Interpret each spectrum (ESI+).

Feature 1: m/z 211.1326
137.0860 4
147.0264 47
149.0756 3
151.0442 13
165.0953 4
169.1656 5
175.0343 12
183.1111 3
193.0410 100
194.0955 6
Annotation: Ion formula C12H19O3+; adduct and structure open. This scan alone may not settle the call. Some main peaks are unassigned, so the spectrum may be mixed. tR 279 s.

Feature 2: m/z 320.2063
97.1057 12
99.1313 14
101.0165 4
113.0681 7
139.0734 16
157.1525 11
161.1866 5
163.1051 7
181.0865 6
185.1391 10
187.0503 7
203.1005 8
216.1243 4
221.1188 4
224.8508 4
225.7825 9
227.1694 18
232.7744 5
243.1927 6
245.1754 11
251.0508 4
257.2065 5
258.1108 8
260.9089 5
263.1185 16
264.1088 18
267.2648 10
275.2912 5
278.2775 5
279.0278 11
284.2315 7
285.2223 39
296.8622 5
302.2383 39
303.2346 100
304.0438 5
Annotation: Tentative composition C15H30NO6+. This scan alone may not settle the call. Some main peaks are unassigned, so the spectrum may be mixed. tR 268 s.

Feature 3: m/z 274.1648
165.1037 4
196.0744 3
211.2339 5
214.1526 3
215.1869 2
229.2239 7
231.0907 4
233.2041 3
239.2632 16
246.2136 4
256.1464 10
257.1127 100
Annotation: Tentative composition C13H24NO5+. This scan alone may not settle the call. Some main peaks are unassigned, so the spectrum may be mixed. tR 288 s.

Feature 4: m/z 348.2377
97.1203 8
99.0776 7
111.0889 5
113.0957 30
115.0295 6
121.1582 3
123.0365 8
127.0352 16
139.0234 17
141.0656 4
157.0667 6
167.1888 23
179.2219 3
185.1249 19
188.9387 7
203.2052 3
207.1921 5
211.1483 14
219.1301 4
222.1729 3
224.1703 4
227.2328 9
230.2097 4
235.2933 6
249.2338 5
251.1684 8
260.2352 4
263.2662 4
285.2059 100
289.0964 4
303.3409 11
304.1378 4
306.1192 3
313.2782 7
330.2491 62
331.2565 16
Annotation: Tentative composition C17H34NO6+. This scan alone may not settle the call. tR 270 s.

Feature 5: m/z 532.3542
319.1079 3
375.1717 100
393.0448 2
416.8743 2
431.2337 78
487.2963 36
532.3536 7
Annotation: Losses from the precursor: C2H7N to 487.2963. Formula candidates: C31H51NO4P+ (score 0.24, explains 77%). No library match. tR 275 s.

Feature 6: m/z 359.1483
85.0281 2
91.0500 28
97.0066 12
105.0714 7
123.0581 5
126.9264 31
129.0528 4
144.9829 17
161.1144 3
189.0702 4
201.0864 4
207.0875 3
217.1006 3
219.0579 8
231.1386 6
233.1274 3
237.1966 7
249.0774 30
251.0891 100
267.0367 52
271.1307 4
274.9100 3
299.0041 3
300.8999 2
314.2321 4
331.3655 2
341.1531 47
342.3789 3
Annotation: Tentative composition C20H23O6+. This scan alone may not settle the call. Some main peaks are unassigned, so the spectrum may be mixed. tR 303 s.

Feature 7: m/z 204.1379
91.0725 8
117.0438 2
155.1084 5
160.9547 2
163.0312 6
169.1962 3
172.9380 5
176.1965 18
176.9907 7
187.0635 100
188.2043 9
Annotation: Tentative composition C13H18NO+. Some main peaks are unassigned, so the spectrum may be mixed. tR 301 s.

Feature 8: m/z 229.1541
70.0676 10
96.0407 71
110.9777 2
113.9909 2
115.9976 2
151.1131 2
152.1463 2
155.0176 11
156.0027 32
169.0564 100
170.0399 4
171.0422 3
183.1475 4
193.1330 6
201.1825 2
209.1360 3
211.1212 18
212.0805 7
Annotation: Tentative composition C11H21N2O3+. This scan alone may not settle the call. Some main peaks are unassigned, so the spectrum may be mixed. tR 307 s.

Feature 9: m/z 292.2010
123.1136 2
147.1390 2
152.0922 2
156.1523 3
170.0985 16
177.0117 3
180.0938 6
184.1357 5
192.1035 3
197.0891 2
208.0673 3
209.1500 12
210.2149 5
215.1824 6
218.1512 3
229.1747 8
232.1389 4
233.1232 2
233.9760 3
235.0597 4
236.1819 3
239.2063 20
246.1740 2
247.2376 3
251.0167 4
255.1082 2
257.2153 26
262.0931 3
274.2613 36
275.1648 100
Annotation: Tentative composition C16H26N3O2+. This scan alone may not settle the call. tR 295 s.

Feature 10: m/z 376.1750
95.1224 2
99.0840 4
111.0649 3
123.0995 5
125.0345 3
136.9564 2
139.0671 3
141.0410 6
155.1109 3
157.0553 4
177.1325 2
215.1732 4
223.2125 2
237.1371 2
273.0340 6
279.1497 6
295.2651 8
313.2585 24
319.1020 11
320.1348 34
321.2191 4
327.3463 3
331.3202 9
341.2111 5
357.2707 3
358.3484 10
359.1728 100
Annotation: Tentative composition C20H26NO6+. This scan alone may not settle the call. Estimated probability 0.70. tR 291 s.
Peaks: 359.1728 C20H25NO5+•

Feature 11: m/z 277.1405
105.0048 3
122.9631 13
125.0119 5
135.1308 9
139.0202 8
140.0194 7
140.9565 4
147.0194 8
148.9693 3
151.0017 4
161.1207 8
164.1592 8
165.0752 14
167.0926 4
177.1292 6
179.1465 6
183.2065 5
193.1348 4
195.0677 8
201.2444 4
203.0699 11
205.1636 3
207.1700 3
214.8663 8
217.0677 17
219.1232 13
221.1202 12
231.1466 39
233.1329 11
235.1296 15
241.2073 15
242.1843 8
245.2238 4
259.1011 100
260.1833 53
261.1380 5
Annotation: Tentative composition C14H22NaO4+. This scan alone may not settle the call. Some main peaks are unassigned, so the spectrum may be mixed. tR 267 s.

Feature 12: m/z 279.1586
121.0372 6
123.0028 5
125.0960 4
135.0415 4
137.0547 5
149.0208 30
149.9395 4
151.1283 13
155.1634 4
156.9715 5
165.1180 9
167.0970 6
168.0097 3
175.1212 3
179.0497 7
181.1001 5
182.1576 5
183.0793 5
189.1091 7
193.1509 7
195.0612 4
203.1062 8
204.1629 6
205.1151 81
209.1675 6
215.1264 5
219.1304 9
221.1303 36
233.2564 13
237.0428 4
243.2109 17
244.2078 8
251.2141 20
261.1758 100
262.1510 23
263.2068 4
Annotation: Ion formula C16H23O4+; adduct and structure open. This scan alone may not settle the call. Some main peaks are unassigned, so the spectrum may be mixed. tR 300 s.

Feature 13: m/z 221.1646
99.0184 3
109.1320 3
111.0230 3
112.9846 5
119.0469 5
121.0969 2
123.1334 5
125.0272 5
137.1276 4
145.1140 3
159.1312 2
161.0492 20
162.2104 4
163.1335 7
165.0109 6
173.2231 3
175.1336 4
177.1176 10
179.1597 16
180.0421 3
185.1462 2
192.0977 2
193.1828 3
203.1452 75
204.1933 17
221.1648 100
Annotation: Tentative composition C13H21N2O+. This scan alone may not settle the call. Some main peaks are unassigned, so the spectrum may be mixed. tR 275 s.

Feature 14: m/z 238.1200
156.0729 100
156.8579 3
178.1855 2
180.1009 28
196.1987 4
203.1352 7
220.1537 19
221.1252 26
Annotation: Ion formula C11H21KNO2+; adduct and structure open. Another ion of the same compound would help confirm this. Some main peaks are unassigned, so the spectrum may be mixed. tR 296 s.

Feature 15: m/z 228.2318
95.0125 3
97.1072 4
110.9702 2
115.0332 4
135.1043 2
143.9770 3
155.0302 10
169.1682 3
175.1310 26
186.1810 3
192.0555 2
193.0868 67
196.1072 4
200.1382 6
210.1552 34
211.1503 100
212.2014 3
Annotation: Tentative composition C14H30NO+. Some main peaks are unassigned, so the spectrum may be mixed. tR 310 s.

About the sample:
Sample origin: Homo sapiens
Instrument: LTQ Orbitrap Velos
Run details: time: 7 hours; material: Calu-3 2B4 cells; method: lipidomics, positive mode; treatment: MERS-CoV expressing RFP infection
Project: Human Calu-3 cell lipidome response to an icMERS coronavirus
